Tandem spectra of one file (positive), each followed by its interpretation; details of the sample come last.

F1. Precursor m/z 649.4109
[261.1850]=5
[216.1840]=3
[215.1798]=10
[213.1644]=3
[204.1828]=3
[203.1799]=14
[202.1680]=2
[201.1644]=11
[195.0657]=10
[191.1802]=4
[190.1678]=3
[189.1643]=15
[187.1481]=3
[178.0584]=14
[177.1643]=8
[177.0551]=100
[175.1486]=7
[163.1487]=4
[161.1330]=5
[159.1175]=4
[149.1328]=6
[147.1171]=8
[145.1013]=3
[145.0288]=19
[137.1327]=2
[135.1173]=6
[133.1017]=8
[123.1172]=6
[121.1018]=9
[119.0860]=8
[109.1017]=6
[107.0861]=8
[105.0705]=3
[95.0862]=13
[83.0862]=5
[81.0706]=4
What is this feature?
Low-mass fragments fit 149.1328 C11H17+, 119.0860 C9H11+, 109.1017 C8H13+, 107.0861 C8H11+, 95.0862 C7H11+. No formula scored well. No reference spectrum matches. RT 405 s.

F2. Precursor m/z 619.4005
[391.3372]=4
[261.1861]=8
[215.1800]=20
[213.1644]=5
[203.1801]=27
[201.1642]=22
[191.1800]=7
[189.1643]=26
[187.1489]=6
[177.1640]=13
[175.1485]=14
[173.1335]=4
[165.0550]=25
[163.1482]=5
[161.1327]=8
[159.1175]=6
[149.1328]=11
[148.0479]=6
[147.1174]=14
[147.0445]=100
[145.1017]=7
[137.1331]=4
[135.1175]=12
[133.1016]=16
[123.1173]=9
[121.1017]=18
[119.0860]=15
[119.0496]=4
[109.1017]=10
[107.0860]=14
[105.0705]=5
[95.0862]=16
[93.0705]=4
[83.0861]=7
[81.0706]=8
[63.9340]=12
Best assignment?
Low-mass fragments fit 163.1482 C12H19+, 149.1328 C11H17+, 119.0860 C9H11+, 109.1017 C8H13+, 107.0860 C8H11+, 105.0705 C8H9+, 95.0862 C7H11+, 83.0861 C6H11+, 81.0706 C6H9+. No formula scored well. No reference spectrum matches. RT 405 s.

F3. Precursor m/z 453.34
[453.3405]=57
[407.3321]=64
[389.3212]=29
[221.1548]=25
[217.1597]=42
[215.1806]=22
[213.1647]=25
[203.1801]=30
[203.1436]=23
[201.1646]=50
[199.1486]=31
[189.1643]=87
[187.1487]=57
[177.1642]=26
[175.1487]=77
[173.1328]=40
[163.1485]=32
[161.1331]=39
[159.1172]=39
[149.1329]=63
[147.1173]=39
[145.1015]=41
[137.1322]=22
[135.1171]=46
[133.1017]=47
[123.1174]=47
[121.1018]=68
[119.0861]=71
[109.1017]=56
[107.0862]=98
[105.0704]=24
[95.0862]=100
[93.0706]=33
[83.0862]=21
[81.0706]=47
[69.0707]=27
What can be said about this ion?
Low-mass fragments fit 173.1328 C13H17+, 163.1485 C12H19+, 149.1329 C11H17+, 137.1322 C10H17+, 119.0861 C9H11+, 109.1017 C8H13+, 107.0862 C8H11+, 105.0704 C8H9+, 95.0862 C7H11+, 93.0706 C7H9+, 83.0862 C6H11+, 81.0706 C6H9+, 69.0707 C5H9+. No formula scored well. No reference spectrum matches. RT 405 s.

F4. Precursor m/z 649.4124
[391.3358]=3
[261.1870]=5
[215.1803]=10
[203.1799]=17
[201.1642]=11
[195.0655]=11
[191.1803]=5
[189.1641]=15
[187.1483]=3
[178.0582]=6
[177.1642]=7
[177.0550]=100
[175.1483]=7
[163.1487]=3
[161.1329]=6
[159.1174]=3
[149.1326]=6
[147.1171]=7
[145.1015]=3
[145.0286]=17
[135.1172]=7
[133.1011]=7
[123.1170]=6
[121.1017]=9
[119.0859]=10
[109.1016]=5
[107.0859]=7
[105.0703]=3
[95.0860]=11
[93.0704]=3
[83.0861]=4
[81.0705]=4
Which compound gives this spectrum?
Low-mass fragments fit 149.1326 C11H17+, 119.0859 C9H11+, 109.1016 C8H13+, 107.0859 C8H11+, 95.0860 C7H11+. No formula scored well. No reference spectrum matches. RT 406 s.

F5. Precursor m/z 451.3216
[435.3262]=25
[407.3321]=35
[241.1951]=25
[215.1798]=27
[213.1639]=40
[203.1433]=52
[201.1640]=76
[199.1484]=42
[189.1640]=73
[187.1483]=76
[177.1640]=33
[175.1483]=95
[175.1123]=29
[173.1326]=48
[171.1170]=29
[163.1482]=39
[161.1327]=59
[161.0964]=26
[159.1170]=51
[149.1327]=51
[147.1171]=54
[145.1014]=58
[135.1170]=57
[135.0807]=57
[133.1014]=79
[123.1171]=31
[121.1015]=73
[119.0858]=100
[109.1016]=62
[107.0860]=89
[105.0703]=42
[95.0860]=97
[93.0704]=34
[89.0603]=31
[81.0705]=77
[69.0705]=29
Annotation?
Low-mass fragments fit 173.1326 C13H17+, 171.1170 C13H15+, 163.1482 C12H19+, 149.1327 C11H17+, 119.0858 C9H11+, 109.1016 C8H13+, 107.0860 C8H11+, 105.0703 C8H9+, 95.0860 C7H11+, 93.0704 C7H9+, 89.0603 C4H9O2+, 81.0705 C6H9+, 69.0705 C5H9+. No formula scored well. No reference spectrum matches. RT 407 s.

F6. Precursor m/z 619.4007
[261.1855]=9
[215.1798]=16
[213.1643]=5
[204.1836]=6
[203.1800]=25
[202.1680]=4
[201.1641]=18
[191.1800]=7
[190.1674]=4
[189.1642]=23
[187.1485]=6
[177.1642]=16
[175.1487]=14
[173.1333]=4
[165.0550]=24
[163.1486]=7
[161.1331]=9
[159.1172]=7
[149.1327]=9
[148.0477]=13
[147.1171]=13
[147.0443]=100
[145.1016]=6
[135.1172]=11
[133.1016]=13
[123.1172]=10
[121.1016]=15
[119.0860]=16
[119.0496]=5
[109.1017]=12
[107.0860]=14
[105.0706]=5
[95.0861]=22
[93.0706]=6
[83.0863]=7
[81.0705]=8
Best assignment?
Low-mass fragments fit 163.1486 C12H19+, 149.1327 C11H17+, 119.0860 C9H11+, 109.1017 C8H13+, 107.0860 C8H11+, 105.0706 C8H9+, 95.0861 C7H11+, 93.0706 C7H9+, 83.0863 C6H11+, 81.0705 C6H9+. No formula scored well. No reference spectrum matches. RT 407 s.

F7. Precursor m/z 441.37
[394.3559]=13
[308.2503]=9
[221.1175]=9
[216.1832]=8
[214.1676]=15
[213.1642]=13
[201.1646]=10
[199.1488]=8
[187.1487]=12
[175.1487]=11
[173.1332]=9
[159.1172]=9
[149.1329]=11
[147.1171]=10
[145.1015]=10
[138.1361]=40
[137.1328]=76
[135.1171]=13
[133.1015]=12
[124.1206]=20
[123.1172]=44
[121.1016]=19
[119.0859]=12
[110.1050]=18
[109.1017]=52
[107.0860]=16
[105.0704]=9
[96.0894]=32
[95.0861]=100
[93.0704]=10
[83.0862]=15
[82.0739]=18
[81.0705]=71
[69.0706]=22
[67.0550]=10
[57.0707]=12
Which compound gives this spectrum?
Low-mass fragments fit 173.1332 C13H17+, 149.1329 C11H17+, 137.1328 C10H17+, 119.0859 C9H11+, 109.1017 C8H13+, 107.0860 C8H11+, 105.0704 C8H9+, 95.0861 C7H11+, 93.0704 C7H9+, 83.0862 C6H11+, 81.0705 C6H9+, 69.0706 C5H9+, 67.0550 C5H7+, 57.0707 C4H9+. No formula scored well. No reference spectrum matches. RT 408 s.

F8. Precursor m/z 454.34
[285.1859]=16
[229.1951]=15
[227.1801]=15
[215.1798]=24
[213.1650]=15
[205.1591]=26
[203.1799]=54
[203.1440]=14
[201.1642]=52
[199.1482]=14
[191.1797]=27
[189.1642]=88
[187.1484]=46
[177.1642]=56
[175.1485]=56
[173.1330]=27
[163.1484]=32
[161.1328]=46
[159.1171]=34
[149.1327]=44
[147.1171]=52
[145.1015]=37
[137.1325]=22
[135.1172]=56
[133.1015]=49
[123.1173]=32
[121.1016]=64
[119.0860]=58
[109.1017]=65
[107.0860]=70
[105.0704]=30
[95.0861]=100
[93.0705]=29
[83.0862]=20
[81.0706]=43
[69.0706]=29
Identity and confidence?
The ion is C30H45O3+. What was isolated is the M+1 isotope of that ion. RT 408 s.

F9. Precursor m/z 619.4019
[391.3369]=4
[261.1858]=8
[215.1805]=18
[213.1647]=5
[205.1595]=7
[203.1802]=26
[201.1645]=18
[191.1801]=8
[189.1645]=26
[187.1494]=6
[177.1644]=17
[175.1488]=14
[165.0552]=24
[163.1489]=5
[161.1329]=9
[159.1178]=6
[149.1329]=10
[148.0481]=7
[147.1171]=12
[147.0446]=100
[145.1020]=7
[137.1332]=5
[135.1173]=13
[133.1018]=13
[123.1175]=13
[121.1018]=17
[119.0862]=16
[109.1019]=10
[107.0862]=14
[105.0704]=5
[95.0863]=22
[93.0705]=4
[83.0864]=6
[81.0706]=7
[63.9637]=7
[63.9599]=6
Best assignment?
Low-mass fragments fit 163.1489 C12H19+, 149.1329 C11H17+, 137.1332 C10H17+, 119.0862 C9H11+, 109.1019 C8H13+, 107.0862 C8H11+, 95.0863 C7H11+, 83.0864 C6H11+, 81.0706 C6H9+. No formula scored well. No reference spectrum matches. RT 409 s.

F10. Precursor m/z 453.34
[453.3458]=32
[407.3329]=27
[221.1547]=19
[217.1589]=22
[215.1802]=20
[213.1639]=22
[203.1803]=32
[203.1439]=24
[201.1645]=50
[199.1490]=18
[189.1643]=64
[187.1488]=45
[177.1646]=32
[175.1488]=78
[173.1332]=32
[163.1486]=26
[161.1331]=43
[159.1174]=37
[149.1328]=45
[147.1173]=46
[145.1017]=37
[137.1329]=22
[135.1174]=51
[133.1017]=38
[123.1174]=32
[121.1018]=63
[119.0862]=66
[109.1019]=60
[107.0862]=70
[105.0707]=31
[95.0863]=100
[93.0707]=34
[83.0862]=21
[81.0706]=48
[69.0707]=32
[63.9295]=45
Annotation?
Low-mass fragments fit 173.1332 C13H17+, 163.1486 C12H19+, 149.1328 C11H17+, 137.1329 C10H17+, 119.0862 C9H11+, 109.1019 C8H13+, 107.0862 C8H11+, 105.0707 C8H9+, 95.0863 C7H11+, 93.0707 C7H9+, 83.0862 C6H11+, 81.0706 C6H9+, 69.0707 C5H9+. No formula scored well. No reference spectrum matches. RT 409 s.

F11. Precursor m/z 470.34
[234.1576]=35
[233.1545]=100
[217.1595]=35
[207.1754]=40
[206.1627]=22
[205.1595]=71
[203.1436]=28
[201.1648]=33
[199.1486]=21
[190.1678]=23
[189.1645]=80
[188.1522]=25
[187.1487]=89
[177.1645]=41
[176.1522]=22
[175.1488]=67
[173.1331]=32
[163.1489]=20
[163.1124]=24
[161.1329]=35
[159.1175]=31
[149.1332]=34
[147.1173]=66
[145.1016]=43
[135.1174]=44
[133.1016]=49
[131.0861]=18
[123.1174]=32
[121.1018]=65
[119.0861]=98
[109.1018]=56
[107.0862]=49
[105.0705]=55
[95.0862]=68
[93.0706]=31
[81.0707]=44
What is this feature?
Low-mass fragments fit 173.1331 C13H17+, 163.1489 C12H19+, 163.1124 C11H15O+, 149.1332 C11H17+, 131.0861 C10H11+, 119.0861 C9H11+, 109.1018 C8H13+, 107.0862 C8H11+, 105.0705 C8H9+, 95.0862 C7H11+, 93.0706 C7H9+, 81.0707 C6H9+. No formula scored well. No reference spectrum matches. RT 409 s.

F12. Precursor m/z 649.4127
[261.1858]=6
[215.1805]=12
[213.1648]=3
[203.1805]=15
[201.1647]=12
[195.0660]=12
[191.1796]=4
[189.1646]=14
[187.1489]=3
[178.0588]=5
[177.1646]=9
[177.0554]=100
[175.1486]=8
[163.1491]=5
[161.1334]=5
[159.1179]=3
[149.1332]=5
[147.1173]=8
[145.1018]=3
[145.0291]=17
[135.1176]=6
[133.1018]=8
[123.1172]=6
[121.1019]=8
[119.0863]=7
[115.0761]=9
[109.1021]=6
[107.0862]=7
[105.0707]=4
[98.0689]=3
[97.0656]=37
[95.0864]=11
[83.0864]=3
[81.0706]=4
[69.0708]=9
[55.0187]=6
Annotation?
Low-mass fragments fit 119.0863 C9H11+, 115.0761 C6H11O2+, 109.1021 C8H13+, 107.0862 C8H11+, 97.0656 C6H9O+, 95.0864 C7H11+, 69.0708 C5H9+, 55.0187 C3H3O+. No formula scored well. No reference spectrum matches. RT 409 s.

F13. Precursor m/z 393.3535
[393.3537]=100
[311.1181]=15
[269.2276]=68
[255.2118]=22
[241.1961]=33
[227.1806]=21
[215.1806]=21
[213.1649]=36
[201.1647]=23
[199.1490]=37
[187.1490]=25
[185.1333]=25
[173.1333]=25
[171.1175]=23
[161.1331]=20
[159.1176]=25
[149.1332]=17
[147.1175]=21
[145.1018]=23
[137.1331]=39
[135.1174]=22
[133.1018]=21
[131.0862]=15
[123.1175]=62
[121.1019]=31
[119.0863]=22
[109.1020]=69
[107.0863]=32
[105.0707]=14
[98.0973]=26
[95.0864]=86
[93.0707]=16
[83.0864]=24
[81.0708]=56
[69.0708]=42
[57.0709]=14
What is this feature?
Low-mass fragments fit 173.1333 C13H17+, 171.1175 C13H15+, 149.1332 C11H17+, 137.1331 C10H17+, 131.0862 C10H11+, 119.0863 C9H11+, 109.1020 C8H13+, 107.0863 C8H11+, 105.0707 C8H9+, 98.0973 C6H12N+, 95.0864 C7H11+, 93.0707 C7H9+, 83.0864 C6H11+, 81.0708 C6H9+, 69.0708 C5H9+, 57.0709 C4H9+. No formula scored well. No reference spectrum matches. RT 409 s.

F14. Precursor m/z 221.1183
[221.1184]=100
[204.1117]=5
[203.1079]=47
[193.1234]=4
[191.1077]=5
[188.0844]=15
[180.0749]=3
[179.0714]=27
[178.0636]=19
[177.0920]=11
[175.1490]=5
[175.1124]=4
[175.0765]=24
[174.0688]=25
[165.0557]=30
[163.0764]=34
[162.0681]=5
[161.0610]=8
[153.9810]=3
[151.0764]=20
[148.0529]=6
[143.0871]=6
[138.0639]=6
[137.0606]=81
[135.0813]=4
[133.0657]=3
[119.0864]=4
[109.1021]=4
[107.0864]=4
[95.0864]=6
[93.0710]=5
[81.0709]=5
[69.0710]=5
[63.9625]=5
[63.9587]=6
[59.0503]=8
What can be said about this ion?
Low-mass fragments fit 151.0764 C9H11O2+, 137.0606 C8H9O2+, 109.1021 C8H13+, 107.0864 C8H11+, 95.0864 C7H11+, 81.0709 C6H9+. No formula scored well. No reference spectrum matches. RT 410 s.

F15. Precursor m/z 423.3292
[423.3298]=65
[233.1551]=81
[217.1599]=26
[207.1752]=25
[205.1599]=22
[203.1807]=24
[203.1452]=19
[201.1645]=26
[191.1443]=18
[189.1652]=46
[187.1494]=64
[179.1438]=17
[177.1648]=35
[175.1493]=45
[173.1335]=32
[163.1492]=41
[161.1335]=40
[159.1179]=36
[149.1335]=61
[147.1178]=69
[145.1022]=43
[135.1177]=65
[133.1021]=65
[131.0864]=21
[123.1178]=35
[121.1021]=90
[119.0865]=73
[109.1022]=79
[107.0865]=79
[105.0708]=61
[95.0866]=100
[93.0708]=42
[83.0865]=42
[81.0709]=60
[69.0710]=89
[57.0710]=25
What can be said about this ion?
Low-mass fragments fit 173.1335 C13H17+, 163.1492 C12H19+, 149.1335 C11H17+, 131.0864 C10H11+, 119.0865 C9H11+, 109.1022 C8H13+, 107.0865 C8H11+, 105.0708 C8H9+, 95.0866 C7H11+, 93.0708 C7H9+, 83.0865 C6H11+, 81.0709 C6H9+. No formula scored well. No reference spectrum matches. RT 410 s.

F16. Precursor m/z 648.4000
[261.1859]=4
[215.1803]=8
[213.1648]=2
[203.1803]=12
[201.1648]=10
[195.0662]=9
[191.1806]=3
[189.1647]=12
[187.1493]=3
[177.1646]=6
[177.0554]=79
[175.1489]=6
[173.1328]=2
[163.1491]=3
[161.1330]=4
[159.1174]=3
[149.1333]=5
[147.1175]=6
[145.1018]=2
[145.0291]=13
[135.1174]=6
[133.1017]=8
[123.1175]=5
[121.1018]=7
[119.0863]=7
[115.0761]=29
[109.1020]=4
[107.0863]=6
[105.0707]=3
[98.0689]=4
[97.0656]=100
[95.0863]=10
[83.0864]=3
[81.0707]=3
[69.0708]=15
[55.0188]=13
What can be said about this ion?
Low-mass fragments fit 119.0863 C9H11+, 115.0761 C6H11O2+, 107.0863 C8H11+, 97.0656 C6H9O+, 95.0863 C7H11+, 69.0708 C5H9+, 55.0188 C3H3O+. No formula scored well. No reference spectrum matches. RT 410 s.

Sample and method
Species: Euphorbiaceae
Acquired on: Q-Exactive Plus
Preparation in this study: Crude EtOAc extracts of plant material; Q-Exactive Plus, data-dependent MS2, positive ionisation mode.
Material: plant crude extract
Extract: ethyl acetate
Setting: New Caledonia
Method: Q-Exactive Plus, ddMS2, positive mode
Dataset: New Caledonian Euphorbiaceae part1
Accession: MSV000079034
